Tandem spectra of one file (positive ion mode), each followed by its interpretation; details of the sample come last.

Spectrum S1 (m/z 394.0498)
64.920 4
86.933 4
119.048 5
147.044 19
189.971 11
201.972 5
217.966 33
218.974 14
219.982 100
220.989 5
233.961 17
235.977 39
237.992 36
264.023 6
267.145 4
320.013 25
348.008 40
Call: Mass differences fit C2H6O to 348.008. Candidate ion formulas, none certain: C16H13FN3O6S+ (score 0.18, explains 91%). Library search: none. RT 7.6 min.

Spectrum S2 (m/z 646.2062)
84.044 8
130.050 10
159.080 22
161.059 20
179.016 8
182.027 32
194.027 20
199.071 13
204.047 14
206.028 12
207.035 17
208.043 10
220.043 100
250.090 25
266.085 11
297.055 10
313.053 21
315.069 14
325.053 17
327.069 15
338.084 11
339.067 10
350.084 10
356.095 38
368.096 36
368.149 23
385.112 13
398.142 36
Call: Low-mass fragments fit 130.050 C5H8NO3+, 84.044 C4H6NO+. Formula: undetermined. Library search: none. RT 7.6 min.

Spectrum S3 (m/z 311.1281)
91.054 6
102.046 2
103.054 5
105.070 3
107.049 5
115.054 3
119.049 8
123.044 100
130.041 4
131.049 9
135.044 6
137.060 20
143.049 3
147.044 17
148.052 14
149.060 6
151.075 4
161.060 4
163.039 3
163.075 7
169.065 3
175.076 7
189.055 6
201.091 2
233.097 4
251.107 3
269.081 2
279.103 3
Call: Ion C19H19O4+, likely [M+H]+ of C19H18O4; structure open. Confidence 0.83. RT 8.3 min.
Fragment ions: 91.054: C7H7+ | 103.054: C8H7+ | 107.049: C7H7O+ | 119.049: C8H7O+ | 123.044: C7H7O2+ | 131.049: C9H7O+ | 135.044: C8H7O2+ | 137.060: C8H9O2+ | 147.044: C9H7O2+ | 148.052: C9H8O2+• | 149.060: C9H9O2+ | 163.075: C10H11O2+ | 175.076: C11H11O2+ | 189.055: C11H9O3+ | 233.097: C17H13O+

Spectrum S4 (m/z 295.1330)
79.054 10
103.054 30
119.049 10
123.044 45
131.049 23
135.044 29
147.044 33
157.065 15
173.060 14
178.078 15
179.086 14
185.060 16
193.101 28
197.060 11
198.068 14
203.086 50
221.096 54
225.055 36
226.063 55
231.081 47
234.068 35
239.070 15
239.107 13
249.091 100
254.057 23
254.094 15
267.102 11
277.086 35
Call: Tentative composition C19H19O3+. Confidence 0.82. RT 8.2 min.
Fragment ions: 79.054: C6H7+ | 103.054: C8H7+ | 119.049: C8H7O+ | 123.044: C7H7O2+ | 131.049: C9H7O+ | 135.044: C8H7O2+ | 147.044: C9H7O2+ | 157.065: C11H9O+ | 173.060: C11H9O2+ | 178.078: C14H10+• | 179.086: C14H11+ | 185.060: C12H9O2+ | 193.101: C15H13+ | 197.060: C13H9O2+ | 198.068: C13H10O2+• | 203.086: C16H11+ | 221.096: C16H13O+ | 225.055: C14H9O3+ | 226.063: C14H10O3+• | 231.081: C17H11O+ | 234.068: C16H10O2+• | 239.070: C15H11O3+ | 239.107: C16H15O2+ | 249.091: C17H13O2+ | 254.094: C16H14O3+• | 267.102: C17H15O3+

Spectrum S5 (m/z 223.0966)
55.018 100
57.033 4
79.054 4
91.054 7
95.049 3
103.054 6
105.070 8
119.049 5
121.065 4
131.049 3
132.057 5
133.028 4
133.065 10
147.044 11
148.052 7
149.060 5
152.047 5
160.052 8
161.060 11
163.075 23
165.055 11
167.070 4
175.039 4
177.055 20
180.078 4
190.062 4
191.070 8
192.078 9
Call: [M+H]+ of C12H14O4, probably 3,4,5-trimethoxycinnamic aldehyde, COc1cc(C=CC=O)cc(OC)c1OC. Confidence 0.73. RT 7.2 min.
Chance of each structure for C12H14O4 [M+H]+: 0.73 3,4,5-trimethoxycinnamic aldehyde, COc1cc(C=CC=O)cc(OC)c1OC | 0.04 C=COc1c(OC)cc(C2CO2)cc1OC (in silico) | 0.23 none of these
Fragment ions: 55.018: C3H3O+ | 57.033: C3H5O+ | 79.054: C6H7+ | 91.054: C7H7+ benzyl/tropylium | 103.054: C8H7+ | 105.070: C8H9+ | 119.049: C8H7O+ | 133.028: C8H5O2+ | 133.065: C9H9O+ | 147.044: C9H7O2+ coumaroyl acylium | 149.060: C9H9O2+ | 161.060: C10H9O2+ | 163.075: C10H11O2+ | 165.055: C9H9O3+ | 167.070: C9H11O3+ (*c1cc(OC)c(OC)c(OC)c1) | 175.039: C10H7O3+ | 177.055: C10H9O3+ feruloyl acylium | 191.070: C11H11O3+

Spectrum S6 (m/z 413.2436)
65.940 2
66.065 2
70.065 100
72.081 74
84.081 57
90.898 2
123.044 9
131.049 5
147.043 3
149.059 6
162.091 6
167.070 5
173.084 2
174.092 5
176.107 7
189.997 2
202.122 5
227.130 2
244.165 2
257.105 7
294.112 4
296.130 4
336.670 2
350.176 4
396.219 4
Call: Ion C24H33N2O4+, likely [M+H]+ of C24H32N2O4; structure open. Confidence 0.84. RT 7.5 min.
Fragment ions: 70.065: C4H8N+ | 72.081: C4H10N+ | 84.081: C5H10N+ | 123.044: C7H7O2+ | 131.049: C9H7O+ | 149.059: C9H9O2+ | 162.091: C10H12NO+ | 167.070: C9H11O3+ | 174.092: C11H12NO+ | 176.107: C11H14NO+ | 202.122: C13H16NO+

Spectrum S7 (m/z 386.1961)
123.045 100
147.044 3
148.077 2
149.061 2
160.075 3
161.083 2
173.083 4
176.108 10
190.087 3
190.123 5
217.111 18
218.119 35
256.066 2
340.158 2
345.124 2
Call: Tentative composition C22H28NO5+. Another ion of the same compound would help confirm this. Confidence 0.58. RT 8.1 min.
Fragment ions: 123.045: C7H7O2+

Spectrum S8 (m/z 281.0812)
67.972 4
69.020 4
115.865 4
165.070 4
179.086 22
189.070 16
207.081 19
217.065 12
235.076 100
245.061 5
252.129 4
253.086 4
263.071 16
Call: Mass differences fit H2O to 263.071, CH2O2 to 235.076, CH2O2 + H2O to 217.065, C2H2O3 to 207.081. Candidate ion formulas, none certain: C12H18NaO4S+ (score 0.08, explains 70%). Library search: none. RT 7.6 min.

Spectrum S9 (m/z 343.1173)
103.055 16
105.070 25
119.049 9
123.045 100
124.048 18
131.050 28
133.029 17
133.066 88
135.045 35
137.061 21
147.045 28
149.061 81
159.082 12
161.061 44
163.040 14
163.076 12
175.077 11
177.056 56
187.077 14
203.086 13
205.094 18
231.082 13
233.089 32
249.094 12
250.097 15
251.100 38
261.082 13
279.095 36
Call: Formula: undetermined. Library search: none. RT 8.2 min.

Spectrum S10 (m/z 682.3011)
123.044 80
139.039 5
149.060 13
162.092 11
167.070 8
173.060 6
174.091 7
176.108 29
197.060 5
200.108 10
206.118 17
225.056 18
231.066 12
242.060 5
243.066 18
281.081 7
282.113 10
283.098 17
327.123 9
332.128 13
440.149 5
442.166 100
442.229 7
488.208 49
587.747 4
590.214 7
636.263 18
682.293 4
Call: Low-mass fragments fit 167.070 C9H11O3+, 123.044 C7H7O2+. Formula: undetermined. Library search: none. RT 7.6 min.

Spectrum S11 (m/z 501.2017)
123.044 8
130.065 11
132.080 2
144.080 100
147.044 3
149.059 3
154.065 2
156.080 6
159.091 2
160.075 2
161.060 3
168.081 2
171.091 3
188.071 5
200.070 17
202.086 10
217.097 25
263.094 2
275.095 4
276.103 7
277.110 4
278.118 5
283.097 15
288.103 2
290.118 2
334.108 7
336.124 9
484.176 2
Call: Tentative composition C29H29N2O6+. Confidence 0.60. RT 7.7 min.
Fragment ions: 123.044: C7H7O2+ | 130.065: C9H8N+ | 144.080: C10H10N+ | 156.080: C11H10N+ | 188.071: C11H10NO2+ | 200.070: C12H10NO2+ | 202.086: C12H12NO2+ | 217.097: C12H13N2O2+

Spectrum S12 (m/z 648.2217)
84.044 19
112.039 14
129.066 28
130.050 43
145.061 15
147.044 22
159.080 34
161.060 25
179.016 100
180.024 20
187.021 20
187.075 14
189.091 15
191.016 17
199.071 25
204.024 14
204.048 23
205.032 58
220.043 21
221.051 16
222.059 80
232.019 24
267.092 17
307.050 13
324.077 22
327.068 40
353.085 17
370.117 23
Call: Low-mass fragments fit 130.050 C5H8NO3+, 129.066 C5H9N2O2+, 112.039 C5H6NO2+, 84.044 C4H6NO+. Commonly read as 84.044 (glutamate or glutamine fragment), though other structures fit. Formula: undetermined. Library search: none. RT 7.6 min.

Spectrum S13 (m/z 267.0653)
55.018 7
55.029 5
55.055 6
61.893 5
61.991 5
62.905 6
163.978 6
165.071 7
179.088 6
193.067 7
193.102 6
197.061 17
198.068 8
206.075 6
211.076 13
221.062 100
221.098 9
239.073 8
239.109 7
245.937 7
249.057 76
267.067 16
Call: Tentative composition C16H11O4+. May be an in-source fragment. RT 7.9 min.

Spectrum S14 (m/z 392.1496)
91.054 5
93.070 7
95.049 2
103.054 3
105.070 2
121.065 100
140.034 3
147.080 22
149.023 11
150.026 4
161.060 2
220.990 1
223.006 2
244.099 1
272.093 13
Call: Tentative composition C23H22NO5+. Confidence 0.59. RT 8.0 min.
Fragment ions: 91.054: C7H7+ | 93.070: C7H9+ | 121.065: C8H9O+ | 147.080: C10H11O+ | 149.023: C8H5O3+

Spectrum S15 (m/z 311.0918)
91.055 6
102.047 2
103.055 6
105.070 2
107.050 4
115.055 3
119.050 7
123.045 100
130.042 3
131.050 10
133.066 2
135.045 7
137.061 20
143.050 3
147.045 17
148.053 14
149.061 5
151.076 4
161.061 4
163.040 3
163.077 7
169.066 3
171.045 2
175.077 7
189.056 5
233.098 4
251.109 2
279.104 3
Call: Ion formula C18H15O5+; adduct and structure open. This scan alone may not settle the call. Confidence 0.96. RT 8.3 min.
Fragment ions: 91.055: C7H7+ | 103.055: C8H7+ | 107.050: C7H7O+ | 123.045: C7H7O2+

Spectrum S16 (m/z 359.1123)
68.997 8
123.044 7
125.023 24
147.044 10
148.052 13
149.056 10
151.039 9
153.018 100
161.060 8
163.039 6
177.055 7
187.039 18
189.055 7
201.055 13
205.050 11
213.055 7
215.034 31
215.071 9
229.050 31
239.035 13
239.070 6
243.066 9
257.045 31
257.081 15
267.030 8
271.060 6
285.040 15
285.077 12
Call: Ion C19H19O7+, likely [M+H]+ of C19H18O7; structure open. Confidence 0.82. RT 7.4 min.
Fragment ions: 68.997: C3HO2+ | 123.044: C7H7O2+ | 125.023: C6H5O3+ | 147.044: C9H7O2+ | 148.052: C9H8O2+• | 151.039: C8H7O3+ | 153.018: C7H5O4+ | 161.060: C10H9O2+ | 163.039: C9H7O3+ | 177.055: C10H9O3+ | 187.039: C11H7O3+ | 189.055: C11H9O3+ | 201.055: C12H9O3+ | 205.050: C11H9O4+ | 213.055: C13H9O3+ | 215.034: C12H7O4+ | 239.070: C15H11O3+ | 257.081: C15H13O4+ | 271.060: C15H11O5+

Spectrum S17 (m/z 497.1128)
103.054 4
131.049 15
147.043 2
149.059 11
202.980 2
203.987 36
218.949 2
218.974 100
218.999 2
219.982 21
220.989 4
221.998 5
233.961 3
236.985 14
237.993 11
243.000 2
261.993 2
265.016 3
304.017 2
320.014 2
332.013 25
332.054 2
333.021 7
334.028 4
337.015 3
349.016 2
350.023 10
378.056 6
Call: Candidate ion formulas, none certain: C23H21N4O7S+ (score 0.18, explains 98%). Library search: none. RT 7.8 min.

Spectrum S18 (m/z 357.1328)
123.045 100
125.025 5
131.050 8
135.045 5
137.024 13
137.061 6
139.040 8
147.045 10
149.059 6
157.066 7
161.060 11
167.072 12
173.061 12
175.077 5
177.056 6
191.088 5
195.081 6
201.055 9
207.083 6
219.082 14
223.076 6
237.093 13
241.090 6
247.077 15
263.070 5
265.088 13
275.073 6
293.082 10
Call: Ion C20H21O6+, likely [M+H]+ of C20H20O6; structure open. Confidence 0.76. RT 7.7 min.
Fragment ions: 123.045: C7H7O2+ | 131.050: C9H7O+ | 135.045: C8H7O2+ | 139.040: C7H7O3+ | 149.059: C9H9O2+ | 161.060: C10H9O2+ | 263.070: C17H11O3+

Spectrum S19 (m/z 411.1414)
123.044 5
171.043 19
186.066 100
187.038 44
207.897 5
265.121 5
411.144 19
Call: Tentative composition C21H24NaO7+. Confidence 0.74. RT 8.3 min.
Fragment ions: 123.044: C7H7O2+ | 171.043: C11H7O2+ | 186.066: C12H10O2+• | 187.038: C11H7O3+ | 411.144: C21H24NaO7+ precursor

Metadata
Sample origin: Piper
Acquired on: Orbitrap ID-X
Preparation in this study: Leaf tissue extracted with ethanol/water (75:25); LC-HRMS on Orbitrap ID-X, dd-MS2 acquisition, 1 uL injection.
This injection: method: LC-HRMS Orbitrap ID-X, dd-MS2, 1 uL injection; extract: ethanol/water 75:25; material: leaf
Project: Piper Plants LC-HRMS Screening
